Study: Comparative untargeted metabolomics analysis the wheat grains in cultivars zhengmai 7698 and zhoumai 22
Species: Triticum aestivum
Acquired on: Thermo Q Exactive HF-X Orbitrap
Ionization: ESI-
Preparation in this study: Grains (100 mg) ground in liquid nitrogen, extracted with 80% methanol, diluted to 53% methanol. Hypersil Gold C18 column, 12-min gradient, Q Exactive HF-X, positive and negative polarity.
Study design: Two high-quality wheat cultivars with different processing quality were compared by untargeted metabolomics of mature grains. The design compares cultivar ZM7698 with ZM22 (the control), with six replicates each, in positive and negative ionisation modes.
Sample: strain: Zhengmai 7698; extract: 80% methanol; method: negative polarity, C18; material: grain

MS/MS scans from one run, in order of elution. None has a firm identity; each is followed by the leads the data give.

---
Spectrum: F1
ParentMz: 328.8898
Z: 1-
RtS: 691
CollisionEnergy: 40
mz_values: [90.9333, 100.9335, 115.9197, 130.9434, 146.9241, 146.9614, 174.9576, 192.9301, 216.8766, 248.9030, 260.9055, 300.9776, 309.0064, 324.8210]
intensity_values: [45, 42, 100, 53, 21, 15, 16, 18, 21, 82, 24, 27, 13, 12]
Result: Likely inorganic or metal-containing ion.

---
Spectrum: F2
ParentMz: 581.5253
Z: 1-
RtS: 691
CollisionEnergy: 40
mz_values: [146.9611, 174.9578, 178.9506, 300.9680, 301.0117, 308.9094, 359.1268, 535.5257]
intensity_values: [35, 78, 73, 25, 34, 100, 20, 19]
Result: Likely inorganic or metal-containing ion.

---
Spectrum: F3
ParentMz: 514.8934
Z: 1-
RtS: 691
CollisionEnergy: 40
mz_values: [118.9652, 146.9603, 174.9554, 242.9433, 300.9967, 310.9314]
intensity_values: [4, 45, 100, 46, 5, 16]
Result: Likely inorganic or metal-containing ion. This scan alone may not settle the call.

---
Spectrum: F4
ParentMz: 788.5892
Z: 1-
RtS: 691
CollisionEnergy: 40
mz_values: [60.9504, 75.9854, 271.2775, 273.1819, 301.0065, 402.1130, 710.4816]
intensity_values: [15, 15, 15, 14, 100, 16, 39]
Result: Best ion formula, uncertain: C43H82NO11-. This ion alone may not settle the call.

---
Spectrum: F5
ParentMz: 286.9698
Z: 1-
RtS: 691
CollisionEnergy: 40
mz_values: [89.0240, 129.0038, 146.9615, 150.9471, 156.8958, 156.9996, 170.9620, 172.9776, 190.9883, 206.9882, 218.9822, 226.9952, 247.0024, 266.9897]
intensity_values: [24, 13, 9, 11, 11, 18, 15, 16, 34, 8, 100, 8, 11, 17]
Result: Likely inorganic or metal-containing ion.

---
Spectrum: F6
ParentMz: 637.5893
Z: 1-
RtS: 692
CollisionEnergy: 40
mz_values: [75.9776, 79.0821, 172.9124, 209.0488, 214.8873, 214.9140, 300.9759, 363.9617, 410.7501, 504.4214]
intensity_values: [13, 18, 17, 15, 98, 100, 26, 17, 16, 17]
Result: Likely inorganic or metal-containing ion.

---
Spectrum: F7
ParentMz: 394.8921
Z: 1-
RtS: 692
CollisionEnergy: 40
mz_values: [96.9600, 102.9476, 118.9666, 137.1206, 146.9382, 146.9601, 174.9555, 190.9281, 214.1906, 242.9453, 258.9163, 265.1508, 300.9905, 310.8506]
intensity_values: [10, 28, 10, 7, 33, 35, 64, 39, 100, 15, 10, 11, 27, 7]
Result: Likely inorganic or metal-containing ion.

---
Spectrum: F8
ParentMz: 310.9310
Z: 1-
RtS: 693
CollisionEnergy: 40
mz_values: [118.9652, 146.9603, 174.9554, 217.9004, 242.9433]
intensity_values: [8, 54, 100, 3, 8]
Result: Likely inorganic or metal-containing ion.

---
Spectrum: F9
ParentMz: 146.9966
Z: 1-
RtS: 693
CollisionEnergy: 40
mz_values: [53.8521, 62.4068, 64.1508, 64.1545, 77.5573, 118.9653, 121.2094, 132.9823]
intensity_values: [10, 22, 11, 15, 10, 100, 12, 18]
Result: Best ion formula, uncertain: C4H4ClN2O2-.
Assigned peaks: 118.9653 = C2ClN2O2- loss of C2H4

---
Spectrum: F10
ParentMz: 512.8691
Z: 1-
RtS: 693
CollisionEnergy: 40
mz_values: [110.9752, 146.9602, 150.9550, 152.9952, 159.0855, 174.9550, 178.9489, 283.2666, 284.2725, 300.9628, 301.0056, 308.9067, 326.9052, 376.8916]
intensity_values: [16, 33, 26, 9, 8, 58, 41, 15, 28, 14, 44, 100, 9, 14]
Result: Likely inorganic or metal-containing ion.

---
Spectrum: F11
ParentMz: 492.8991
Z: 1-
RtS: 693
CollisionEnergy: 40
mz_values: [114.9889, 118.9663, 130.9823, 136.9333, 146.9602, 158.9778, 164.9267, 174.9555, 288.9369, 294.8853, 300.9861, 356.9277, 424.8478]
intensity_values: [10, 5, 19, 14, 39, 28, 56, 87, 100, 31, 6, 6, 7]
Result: Likely inorganic or metal-containing ion.

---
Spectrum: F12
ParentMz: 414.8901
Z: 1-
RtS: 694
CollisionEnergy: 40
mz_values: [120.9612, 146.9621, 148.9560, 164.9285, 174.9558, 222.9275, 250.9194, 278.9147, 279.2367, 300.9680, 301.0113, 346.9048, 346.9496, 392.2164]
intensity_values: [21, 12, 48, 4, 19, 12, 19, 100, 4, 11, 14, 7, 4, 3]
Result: Likely inorganic or metal-containing ion.

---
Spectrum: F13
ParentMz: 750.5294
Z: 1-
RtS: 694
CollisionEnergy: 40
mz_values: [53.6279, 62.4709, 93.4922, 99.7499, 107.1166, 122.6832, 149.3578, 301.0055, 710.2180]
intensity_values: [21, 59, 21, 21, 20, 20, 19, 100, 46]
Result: Ion C39H77NO10P-, likely [M+CH3COO]- of C37H74NO8P; structure open. Much of the strong signal is not assigned to this ion.

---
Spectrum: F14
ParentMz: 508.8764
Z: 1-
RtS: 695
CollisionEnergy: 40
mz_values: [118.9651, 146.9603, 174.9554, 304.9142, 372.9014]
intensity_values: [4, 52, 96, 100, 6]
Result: Likely inorganic or metal-containing ion.

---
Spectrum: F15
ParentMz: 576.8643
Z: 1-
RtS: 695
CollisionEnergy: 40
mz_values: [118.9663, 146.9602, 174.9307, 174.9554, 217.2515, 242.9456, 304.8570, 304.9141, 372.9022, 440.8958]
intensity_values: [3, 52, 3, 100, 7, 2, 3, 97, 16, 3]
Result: Likely inorganic or metal-containing ion.

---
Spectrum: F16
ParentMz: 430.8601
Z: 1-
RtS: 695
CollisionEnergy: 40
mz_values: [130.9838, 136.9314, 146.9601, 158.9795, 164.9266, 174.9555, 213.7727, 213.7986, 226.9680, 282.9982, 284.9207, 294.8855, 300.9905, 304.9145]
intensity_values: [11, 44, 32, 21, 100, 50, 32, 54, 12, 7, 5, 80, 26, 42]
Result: Likely inorganic or metal-containing ion.

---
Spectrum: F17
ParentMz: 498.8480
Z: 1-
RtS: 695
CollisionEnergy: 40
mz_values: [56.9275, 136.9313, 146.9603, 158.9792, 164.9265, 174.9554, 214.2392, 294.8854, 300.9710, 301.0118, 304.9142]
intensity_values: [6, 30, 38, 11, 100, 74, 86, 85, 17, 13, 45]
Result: Likely inorganic or metal-containing ion.

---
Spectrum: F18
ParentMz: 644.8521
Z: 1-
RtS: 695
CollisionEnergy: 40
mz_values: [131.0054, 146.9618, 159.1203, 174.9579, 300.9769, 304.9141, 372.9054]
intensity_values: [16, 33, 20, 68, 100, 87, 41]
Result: Likely inorganic or metal-containing ion.

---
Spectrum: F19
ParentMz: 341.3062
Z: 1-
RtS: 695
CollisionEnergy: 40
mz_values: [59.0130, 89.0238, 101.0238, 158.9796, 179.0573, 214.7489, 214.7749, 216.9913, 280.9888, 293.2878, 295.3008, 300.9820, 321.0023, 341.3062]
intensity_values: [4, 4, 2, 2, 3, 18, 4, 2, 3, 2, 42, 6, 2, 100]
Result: No formula scored well. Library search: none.

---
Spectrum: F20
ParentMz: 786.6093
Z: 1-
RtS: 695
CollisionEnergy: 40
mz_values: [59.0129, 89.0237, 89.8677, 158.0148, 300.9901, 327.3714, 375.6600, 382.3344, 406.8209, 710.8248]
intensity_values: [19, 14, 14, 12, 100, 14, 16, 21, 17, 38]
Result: Best ion formula, uncertain: C44H84NO10-. Much of the strong signal is not assigned to this ion.

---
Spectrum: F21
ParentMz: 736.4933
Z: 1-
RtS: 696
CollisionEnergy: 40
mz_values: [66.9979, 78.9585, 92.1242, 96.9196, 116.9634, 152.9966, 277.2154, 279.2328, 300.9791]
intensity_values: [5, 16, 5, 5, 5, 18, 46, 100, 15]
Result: Best ion formula, uncertain: C41H71NO8P-. This scan alone may not settle the call.

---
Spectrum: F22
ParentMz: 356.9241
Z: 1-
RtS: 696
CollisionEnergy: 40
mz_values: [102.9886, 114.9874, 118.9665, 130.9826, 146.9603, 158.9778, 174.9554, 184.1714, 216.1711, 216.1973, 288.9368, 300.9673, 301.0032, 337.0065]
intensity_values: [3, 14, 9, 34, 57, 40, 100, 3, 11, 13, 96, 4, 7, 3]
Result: Likely inorganic or metal-containing ion.

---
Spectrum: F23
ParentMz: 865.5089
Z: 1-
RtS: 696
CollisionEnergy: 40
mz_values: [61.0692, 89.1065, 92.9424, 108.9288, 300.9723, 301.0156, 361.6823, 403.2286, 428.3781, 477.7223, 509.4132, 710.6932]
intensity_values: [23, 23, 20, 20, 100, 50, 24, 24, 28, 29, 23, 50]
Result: Best ion formula, uncertain: C43H78O15P-. This ion alone may not settle the call.

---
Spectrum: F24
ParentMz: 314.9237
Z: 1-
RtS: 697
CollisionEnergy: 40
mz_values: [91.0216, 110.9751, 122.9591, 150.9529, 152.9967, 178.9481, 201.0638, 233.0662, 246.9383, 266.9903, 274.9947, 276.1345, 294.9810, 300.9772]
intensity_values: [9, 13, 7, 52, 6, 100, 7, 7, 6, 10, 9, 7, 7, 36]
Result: Likely inorganic or metal-containing ion.

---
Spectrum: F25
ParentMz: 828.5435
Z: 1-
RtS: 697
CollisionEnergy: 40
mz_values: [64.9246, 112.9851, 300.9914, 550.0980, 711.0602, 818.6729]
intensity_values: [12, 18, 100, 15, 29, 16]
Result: Best ion formula, uncertain: C42H77F3NO11-. This ion alone may not settle the call.

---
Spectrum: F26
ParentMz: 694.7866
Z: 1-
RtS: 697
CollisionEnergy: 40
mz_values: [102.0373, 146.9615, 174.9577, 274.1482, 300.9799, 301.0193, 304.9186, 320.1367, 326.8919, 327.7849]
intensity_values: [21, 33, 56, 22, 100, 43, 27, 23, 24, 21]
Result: Likely inorganic or metal-containing ion.

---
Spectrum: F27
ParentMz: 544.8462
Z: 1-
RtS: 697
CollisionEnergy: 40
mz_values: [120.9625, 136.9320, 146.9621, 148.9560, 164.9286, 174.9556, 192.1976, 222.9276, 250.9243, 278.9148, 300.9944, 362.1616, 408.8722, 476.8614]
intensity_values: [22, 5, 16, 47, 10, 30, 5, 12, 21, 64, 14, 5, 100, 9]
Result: Likely inorganic or metal-containing ion.

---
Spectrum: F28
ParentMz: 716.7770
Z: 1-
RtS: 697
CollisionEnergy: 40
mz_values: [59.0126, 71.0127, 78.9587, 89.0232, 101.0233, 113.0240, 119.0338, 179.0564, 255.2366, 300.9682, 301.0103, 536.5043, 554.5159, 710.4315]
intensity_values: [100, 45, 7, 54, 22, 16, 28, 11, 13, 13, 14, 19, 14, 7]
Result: No formula scored well. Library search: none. The spectrum may be mixed.

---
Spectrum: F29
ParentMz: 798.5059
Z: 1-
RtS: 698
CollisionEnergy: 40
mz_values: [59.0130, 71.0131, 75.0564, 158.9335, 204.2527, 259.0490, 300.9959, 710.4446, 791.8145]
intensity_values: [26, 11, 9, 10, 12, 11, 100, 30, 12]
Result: No formula scored well. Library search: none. The spectrum may be mixed.
